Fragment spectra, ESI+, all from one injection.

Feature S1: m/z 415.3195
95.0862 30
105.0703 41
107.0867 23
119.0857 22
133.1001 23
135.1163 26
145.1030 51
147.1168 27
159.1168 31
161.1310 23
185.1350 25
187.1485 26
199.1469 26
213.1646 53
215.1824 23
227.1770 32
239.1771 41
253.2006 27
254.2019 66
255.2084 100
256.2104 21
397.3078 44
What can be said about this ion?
Likely formula C27H46O5 ([M+H-2H2O]+, ion C27H43O3+). Likely class: Steroids and steroid derivatives. Elutes at 333 s.
Structure candidates for C27H46O5 [M+H-2H2O]+, most likely first: CC(CCCC(C)C1C(O)CC2C3C(O)CC4CC(O)CCC4(C)C3CCC21C)C(=O)O (0.40) | trihydroxycholestanoic acid, CC(CCCC(C)C1CCC2C3C(O)CC4CC(O)CCC4(C)C3CC(O)C12C)C(=O)O (0.11) | CC(CCCC(C)C1CC(O)C2C3C(O)CC4CC(O)CCC4(C)C3CCC12C)C(=O)O (0.05) | 1beta,3alpha,7alpha-trihydroxy-5beta-cholestan-26-oic acid, CC(CCCC(C)C1CCC2C3C(O)CC4CC(O)CC(O)C4(C)C3CCC12C)C(=O)O (0.03) | not listed (0.41)
Fragment ions: 397.3078: C27H41O2+ (H2O lost) | 213.1646: C16H21+ | 199.1469: C15H19+ | 187.1485: C14H19+ | 159.1168: C12H15+ | 147.1168: C11H15+ | 145.1030: C11H13+ | 135.1163: C10H15+ | 133.1001: C10H13+ | 119.0857: C9H11+ | 107.0867: C8H11+ | 105.0703: C8H9+ | 95.0862: C7H11+

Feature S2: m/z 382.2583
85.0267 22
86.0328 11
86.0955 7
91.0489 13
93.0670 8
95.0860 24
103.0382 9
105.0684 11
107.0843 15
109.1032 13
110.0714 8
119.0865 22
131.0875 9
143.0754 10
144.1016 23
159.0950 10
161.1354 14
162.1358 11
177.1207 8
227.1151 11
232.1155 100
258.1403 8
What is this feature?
Ion formula probably C21H36NO5+. Some main peaks are unassigned, so the spectrum may be mixed. Elutes at 337 s.

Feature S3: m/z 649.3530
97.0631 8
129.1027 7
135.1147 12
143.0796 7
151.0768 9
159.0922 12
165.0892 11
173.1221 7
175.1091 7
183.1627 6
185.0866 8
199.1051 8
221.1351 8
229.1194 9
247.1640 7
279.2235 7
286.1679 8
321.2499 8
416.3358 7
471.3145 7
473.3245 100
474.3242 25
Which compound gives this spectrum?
Ion formula probably C33H54NaO11+. A better scan would help confirm this. Elutes at 338 s.
Fragment ions: 473.3245: C27H46NaO5+ (C6H8O6 lost) | 229.1194: C13H18NaO2+ | 221.1351: C17H17+ | 175.1091: C10H16NaO+ | 165.0892: C8H14NaO2+ | 151.0768: C9H11O2+ | 97.0631: C4H10NaO+

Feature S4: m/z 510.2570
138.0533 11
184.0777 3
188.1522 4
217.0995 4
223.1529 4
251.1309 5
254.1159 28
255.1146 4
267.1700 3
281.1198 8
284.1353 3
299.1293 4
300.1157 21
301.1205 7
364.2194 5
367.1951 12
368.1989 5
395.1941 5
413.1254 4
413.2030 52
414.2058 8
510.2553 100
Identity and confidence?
Ion formula probably C26H37N3NaO6+. Another ion of the same compound would help confirm this. Elutes at 341 s.
Fragment ions: 510.2553: C26H37N3NaO6+ precursor | 413.2030: C21H30N2NaO5+ (C5H7NO lost) | 367.1951: C23H27O4+ (C3H10N3NaO2 lost) | 364.2194: C17H31N3NaO4+ (C9H6O2 lost) | 300.1157: C10H19N3NaO6+ | 299.1293: C18H19O4+ | 281.1198: C18H17O3+ | 184.0777: C12H10NO+ | 138.0533: C5H9NNaO2+

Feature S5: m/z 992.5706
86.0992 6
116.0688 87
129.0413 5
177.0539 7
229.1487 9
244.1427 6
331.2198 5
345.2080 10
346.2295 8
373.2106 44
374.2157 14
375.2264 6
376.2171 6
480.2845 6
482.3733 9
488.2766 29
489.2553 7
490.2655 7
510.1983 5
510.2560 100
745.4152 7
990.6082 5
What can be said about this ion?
Likely formula C26H37N3O6 ([2M+NH4]+, ion C52H78N7O12+). Another ion of the same compound would help confirm this. Elutes at 341 s.
Fragment ions: 346.2295: C23H28N3+ | 331.2198: C23H27N2+

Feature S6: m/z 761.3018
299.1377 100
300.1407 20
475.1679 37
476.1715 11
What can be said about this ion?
Tentatively Bilirubin glucuronide, C=CC1=C(C)C(=Cc2[nH]c(Cc3[nH]c(C=C4NC(=O)C(C)=C4C=C)c(C)c3CCC(=O)O)c(CCC(=O)OC3OC(C(=O)O)C(O)C(O)C3O)c2C)NC1=O or a related isomer (C39H44N4O12, [M+H]+). Likely class: Tetrapyrroles and derivatives. Elutes at 342 s.
Structure candidates for C39H44N4O12 [M+H]+, most likely first: Bilirubin glucuronide, C=CC1=C(C)C(=Cc2[nH]c(Cc3[nH]c(C=C4NC(=O)C(C)=C4C=C)c(C)c3CCC(=O)O)c(CCC(=O)OC3OC(C(=O)O)C(O)C(O)C3O)c2C)NC1=O (0.23) | mono(glucosyluronic acid)bilirubin, C=CC1=C(C)C(=Cc2[nH]c(Cc3[nH]c(C=C4NC(=O)C(C)=C4C=C)c(C)c3CCC(=O)OC3OC(C(=O)O)C(O)C(O)C3O)c(CCC(=O)O)c2C)NC1=O (0.21) | C=CC1=C(C)C(=Cc2[nH]c(Cc3[nH]c(C=C4NC(=O)C(C)=C4C=C)c(C)c3CCC(=O)O)c(CCC(=O)OC3C(O)C(O)OC(C(=O)O)C3O)c2C)NC1=O (0.03) | C=CC1=C(C)C(=Cc2[nH]c(Cc3[nH]c(C=C4NC(=O)C(C)=C4C=C)c(C)c3CCC(=O)O)c(CCC(=O)OC3C(O)OC(C(=O)O)C(O)C3O)c2C)NC1=O (0.03) | not listed (0.50)

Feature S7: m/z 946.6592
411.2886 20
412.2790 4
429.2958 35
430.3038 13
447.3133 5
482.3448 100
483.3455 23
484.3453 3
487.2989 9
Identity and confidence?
Likely formula C27H44O6 ([2M+NH4]+, ion C54H92NO12+). Another ion of the same compound would help confirm this. Elutes at 343 s.
Fragment ions: 487.2989: C36H39O+ | 447.3133: C27H43O5+ | 411.2886: C27H39O3+

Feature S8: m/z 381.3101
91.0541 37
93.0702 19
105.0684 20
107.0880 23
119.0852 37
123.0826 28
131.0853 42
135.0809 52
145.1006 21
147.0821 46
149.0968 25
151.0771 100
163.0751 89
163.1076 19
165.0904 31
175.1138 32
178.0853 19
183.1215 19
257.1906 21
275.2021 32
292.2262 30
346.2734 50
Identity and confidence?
Ion formula probably C22H41N2O3+. Elutes at 345 s.
Fragment ions: 346.2734: C22H36NO2+ (H2O + NH3 lost) | 292.2262: C18H30NO2+ (C4H11NO lost) | 178.0853: C10H12NO2+ | 175.1138: C12H15O+ | 165.0904: C10H13O2+ | 163.1076: C6H15N2O3+ | 163.0751: C10H11O2+ | 151.0771: C9H11O2+ | 149.0968: C10H13O+ | 147.0821: C10H11O+ | 145.1006: C11H13+ | 135.0809: C9H11O+ | 131.0853: C10H11+ | 119.0852: C9H11+ | 93.0702: C7H9+ | 91.0541: C7H7+

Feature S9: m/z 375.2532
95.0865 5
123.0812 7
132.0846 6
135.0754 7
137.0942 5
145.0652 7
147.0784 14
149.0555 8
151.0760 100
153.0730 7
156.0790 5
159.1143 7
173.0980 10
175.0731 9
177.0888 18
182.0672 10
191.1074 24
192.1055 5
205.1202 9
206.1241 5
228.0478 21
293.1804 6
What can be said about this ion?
Ion formula probably C23H35O4+. Elutes at 345 s.
Fragment ions: 191.1074: C12H15O2+ (C11H20O2 lost) | 173.0980: C12H13O+ | 151.0760: C9H11O2+ | 145.0652: C10H9O+ | 123.0812: C8H11O+ | 95.0865: C7H11+

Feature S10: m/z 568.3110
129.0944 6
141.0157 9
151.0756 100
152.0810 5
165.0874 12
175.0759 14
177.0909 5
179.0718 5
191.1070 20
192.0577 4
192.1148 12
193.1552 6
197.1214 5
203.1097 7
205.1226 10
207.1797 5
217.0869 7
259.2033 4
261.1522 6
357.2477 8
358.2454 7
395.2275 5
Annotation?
Likely formula C29H42O10 ([M+NH4]+, ion C29H46NO10+). A better scan would help confirm this. Elutes at 345 s.
Fragment ions: 395.2275: C18H35O9+ (C11H11NO lost) | 217.0869: C13H13O3+ | 205.1226: C13H17O2+ | 191.1070: C12H15O2+ | 179.0718: C10H11O3+ | 177.0909: C11H13O2+ | 175.0759: C11H11O2+ | 151.0756: C9H11O2+

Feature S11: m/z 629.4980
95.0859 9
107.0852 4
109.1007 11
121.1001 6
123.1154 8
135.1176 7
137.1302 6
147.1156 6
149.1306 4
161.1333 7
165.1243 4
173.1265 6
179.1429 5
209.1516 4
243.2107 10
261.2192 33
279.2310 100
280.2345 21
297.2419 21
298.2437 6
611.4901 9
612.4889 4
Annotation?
Ion formula probably C36H69O8+. This spectrum alone may not be enough to confirm it. Elutes at 348 s.
Fragment ions: 611.4901: C36H67O7+ (H2O lost) | 297.2419: C18H33O3+ | 279.2310: C18H31O2+ | 243.2107: C18H27+ | 179.1429: C12H19O+ | 161.1333: C12H17+ | 135.1176: C10H15+ | 121.1001: C9H13+ | 109.1007: C8H13+ | 95.0859: C7H11+

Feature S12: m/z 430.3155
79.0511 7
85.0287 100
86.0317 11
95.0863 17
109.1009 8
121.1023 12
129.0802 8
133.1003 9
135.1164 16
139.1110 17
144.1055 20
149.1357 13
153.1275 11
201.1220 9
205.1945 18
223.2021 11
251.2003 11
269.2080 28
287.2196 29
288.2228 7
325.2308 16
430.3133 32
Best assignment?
Ion formula C23H44NO6+; adduct and structure open. A better scan would help confirm this. Elutes at 350 s.
Fragment ions: 430.3133: C23H44NO6+ precursor | 251.2003: C16H27O2+ (C7H17NO4 lost) | 205.1945: C15H25+ | 153.1275: C10H17O+ | 139.1110: C9H15O+ | 135.1164: C10H15+ | 133.1003: C10H13+ | 121.1023: C9H13+ | 109.1009: C8H13+ | 95.0863: C7H11+ | 85.0287: C4H5O2+

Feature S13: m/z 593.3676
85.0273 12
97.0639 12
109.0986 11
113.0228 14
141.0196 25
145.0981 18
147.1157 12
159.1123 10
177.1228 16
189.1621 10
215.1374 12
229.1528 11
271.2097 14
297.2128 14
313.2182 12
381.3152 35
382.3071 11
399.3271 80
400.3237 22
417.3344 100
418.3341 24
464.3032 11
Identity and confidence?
Ion formula probably C33H53O9+. Elutes at 351 s.
Fragment ions: 417.3344: C27H45O3+ (C6H8O6 lost) | 399.3271: C27H43O2+ (C6H10O7 lost) | 381.3152: C27H41O+ | 313.2182: C21H29O2+ | 141.0196: C6H5O4+ | 113.0228: C5H5O3+ | 97.0639: C6H9O+ | 85.0273: C4H5O2+

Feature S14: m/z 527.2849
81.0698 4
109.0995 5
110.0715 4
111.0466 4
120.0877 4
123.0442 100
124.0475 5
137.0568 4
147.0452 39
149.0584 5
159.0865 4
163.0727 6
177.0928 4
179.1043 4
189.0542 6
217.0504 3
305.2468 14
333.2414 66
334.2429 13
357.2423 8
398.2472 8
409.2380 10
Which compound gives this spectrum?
Likely formula C27H42O10 ([M+H]+, ion C27H43O10+). Elutes at 352 s.
Structure candidates for C27H42O10 [M+H]+, most likely first: O=C(O)CCCCCCCCCCCCCCc1cc(O)cc(OC2OC(C(=O)O)C(O)C(O)C2O)c1 (in silico) (0.15) | not listed (0.85)
Fragment ions: 409.2380: C26H33O4+ (CH10O6 lost) | 357.2423: C23H33O3+ (C4H10O7 lost) | 333.2414: C21H33O3+ (C6H10O7 lost) | 305.2468: C20H33O2+ | 189.0542: C11H9O3+ | 147.0452: C9H7O2+ | 123.0442: C7H7O2+

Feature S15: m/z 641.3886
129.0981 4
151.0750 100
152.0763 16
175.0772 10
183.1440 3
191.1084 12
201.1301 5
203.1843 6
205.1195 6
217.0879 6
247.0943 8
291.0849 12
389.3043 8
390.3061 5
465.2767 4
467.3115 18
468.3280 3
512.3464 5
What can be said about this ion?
Likely formula C34H56O11 ([M+H]+, ion C34H57O11+). Elutes at 359 s.
Fragment ions: 389.3043: C25H41O3+ | 291.0849: C15H15O6+ | 217.0879: C13H13O3+ | 191.1084: C12H15O2+ | 175.0772: C11H11O2+ | 151.0750: C9H11O2+

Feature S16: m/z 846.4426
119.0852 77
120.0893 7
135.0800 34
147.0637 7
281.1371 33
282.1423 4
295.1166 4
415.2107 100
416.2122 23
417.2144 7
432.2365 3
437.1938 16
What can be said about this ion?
Ion formula probably C48H64NO12+. Another ion of the same compound would help confirm this. Elutes at 360 s.
Fragment ions: 295.1166: C15H19O6+ | 281.1371: C15H21O5+ | 135.0800: C9H11O+ | 119.0852: C9H11+

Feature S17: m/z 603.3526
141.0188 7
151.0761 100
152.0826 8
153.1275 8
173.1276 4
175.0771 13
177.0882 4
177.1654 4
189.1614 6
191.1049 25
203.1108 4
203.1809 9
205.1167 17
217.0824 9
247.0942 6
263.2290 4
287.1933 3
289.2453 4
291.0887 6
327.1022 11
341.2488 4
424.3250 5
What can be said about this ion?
Ion formula probably C34H51O9+. A better scan would help confirm this. Elutes at 361 s.
Fragment ions: 341.2488: C23H33O2+ | 327.1022: C22H15O3+ | 291.0887: C15H15O6+ | 203.1809: C15H23+ | 175.0771: C11H11O2+ | 153.1275: C10H17O+ | 151.0761: C9H11O2+ | 141.0188: C6H5O4+

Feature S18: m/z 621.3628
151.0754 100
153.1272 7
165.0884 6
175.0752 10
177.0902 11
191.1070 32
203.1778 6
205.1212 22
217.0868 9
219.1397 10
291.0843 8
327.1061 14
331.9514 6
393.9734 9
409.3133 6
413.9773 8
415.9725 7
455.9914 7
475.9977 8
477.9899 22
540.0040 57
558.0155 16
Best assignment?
Likely formula C34H52O10 ([M+H]+, ion C34H53O10+). Elutes at 361 s.
Fragment ions: 327.1061: C15H19O8+ | 219.1397: C14H19O2+ | 217.0868: C13H13O3+ | 205.1212: C13H17O2+ | 191.1070: C12H15O2+ | 177.0902: C11H13O2+ | 175.0752: C11H11O2+ | 153.1272: C10H17O+ | 151.0754: C9H11O2+

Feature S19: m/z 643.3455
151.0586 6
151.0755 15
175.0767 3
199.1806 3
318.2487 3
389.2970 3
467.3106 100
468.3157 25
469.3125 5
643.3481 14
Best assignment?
Likely formula C34H52O10 ([M+Na]+, ion C34H52NaO10+). Elutes at 361 s.
Fragment ions: 643.3481: C34H52NaO10+ precursor | 467.3106: C28H44NaO4+ (C6H8O6 lost) | 151.0755: C9H11O2+

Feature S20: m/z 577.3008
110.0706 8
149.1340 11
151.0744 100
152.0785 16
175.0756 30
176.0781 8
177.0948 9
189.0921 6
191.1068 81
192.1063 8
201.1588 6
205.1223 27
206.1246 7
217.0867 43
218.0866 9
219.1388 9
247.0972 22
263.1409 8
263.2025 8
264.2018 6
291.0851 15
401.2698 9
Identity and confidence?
Ion formula probably C31H45O10+. Elutes at 362 s.
Fragment ions: 401.2698: C25H37O4+ (C6H8O6 lost) | 291.0851: C15H15O6+ | 263.2025: C17H27O2+ | 247.0972: C14H15O4+ | 219.1388: C14H19O2+ | 217.0867: C13H13O3+ | 205.1223: C13H17O2+ | 191.1068: C12H15O2+ | 189.0921: C12H13O2+ | 175.0756: C11H11O2+ | 151.0744: C9H11O2+ | 149.1340: C11H17+

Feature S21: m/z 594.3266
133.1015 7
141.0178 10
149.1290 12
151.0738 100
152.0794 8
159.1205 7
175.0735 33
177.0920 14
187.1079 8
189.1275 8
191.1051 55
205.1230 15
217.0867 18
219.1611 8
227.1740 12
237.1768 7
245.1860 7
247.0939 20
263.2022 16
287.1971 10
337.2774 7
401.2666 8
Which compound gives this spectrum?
Ion formula probably C31H48NO10+. Another ion of the same compound would help confirm this. Some main peaks are unassigned, so the spectrum may be mixed. Elutes at 362 s.

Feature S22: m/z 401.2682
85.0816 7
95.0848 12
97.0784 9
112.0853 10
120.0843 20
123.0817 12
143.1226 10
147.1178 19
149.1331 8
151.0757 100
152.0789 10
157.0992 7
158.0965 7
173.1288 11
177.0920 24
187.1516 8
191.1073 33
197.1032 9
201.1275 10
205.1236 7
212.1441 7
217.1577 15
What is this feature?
Ion formula probably C25H37O4+. Elutes at 363 s.
Structure candidates for C25H36O4 [M+H]+, most likely first: 11'-carboxy-gamma-tocotrienol, CC(=CCCC1(C)CCc2cc(O)c(C)c(C)c2O1)CCC=C(C)CCC(=O)O (0.34) | not listed (0.66)
Fragment ions: 217.1577: C15H21O+ (C10H16O3 lost) | 205.1236: C13H17O2+ (C12H20O2 lost) | 201.1275: C14H17O+ | 191.1073: C12H15O2+ | 177.0920: C11H13O2+ | 151.0757: C9H11O2+ | 149.1331: C11H17+ | 147.1178: C11H15+ | 123.0817: C8H11O+ | 95.0848: C7H11+

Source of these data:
Sample origin: Mus musculus
Mass spectrometer: maXis
Extract: methanol-water (7:3)
Background: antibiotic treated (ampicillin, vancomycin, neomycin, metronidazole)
Health: healthy
Method: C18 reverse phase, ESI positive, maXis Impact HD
Dataset: Antibiotic Mice All Tissue
Accession: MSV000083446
